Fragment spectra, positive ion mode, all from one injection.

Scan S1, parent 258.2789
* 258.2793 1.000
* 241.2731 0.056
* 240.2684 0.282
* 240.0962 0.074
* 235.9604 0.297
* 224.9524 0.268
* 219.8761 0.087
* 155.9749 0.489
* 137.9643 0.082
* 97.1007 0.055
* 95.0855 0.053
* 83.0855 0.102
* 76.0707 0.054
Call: Best ion formula, uncertain: C16H36NO+. This scan alone may not settle the call. Retention time: 120 s.

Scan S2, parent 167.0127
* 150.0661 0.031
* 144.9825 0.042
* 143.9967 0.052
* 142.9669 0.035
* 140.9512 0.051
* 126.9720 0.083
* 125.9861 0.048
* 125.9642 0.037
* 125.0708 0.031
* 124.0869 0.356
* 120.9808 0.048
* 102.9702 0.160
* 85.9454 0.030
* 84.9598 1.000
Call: Likely inorganic or metal-containing ion. Confidence 0.80. Retention time: 117 s.

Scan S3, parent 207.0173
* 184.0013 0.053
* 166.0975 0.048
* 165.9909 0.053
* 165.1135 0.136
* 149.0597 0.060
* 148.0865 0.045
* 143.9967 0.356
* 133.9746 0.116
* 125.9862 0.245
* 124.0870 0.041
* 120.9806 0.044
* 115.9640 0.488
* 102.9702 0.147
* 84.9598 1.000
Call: Likely inorganic or metal-containing ion. Confidence 0.80. Retention time: 120 s.

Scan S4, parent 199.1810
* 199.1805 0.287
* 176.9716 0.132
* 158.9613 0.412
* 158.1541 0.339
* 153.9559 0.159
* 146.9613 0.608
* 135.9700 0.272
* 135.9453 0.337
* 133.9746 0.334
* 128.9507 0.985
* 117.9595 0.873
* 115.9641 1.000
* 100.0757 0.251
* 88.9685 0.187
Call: Best ion formula, uncertain: C11H23N2O+. The call may need more than this one scan. Some main peaks are unassigned, so the spectrum may be mixed. Retention time: 117 s.

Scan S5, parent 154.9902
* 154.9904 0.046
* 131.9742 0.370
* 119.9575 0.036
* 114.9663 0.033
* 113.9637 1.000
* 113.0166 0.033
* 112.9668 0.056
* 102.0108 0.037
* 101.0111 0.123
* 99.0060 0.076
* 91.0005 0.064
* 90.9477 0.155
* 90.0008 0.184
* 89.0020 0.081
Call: Likely inorganic or metal-containing ion. Confidence 0.80. Retention time: 120 s.

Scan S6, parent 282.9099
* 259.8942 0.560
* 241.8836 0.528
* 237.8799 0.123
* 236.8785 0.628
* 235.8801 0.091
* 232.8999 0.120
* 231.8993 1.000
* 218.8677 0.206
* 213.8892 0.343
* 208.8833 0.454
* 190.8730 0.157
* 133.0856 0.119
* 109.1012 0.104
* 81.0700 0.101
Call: Likely inorganic or metal-containing ion. Confidence 0.80. Retention time: 118 s.

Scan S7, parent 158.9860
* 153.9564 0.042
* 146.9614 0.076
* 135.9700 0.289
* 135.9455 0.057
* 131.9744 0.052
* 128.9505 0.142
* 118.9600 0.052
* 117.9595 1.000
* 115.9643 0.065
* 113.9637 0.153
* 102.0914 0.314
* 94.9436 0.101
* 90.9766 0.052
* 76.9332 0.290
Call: Likely inorganic or metal-containing ion. Confidence 0.80. Retention time: 119 s.

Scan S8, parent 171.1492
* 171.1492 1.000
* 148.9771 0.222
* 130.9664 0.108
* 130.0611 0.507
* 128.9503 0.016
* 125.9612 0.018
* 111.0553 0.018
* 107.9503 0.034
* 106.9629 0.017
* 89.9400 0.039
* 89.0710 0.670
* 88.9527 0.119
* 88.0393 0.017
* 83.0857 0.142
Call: C9H19N2O+; most likely C9H18N2O as [M+H]+. No structure assigned. Retention time: 117 s.

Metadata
Instrument: Q Exactive
Run details: run type: blank; method: C18 UHPLC, Q Exactive, positive mode
Dataset: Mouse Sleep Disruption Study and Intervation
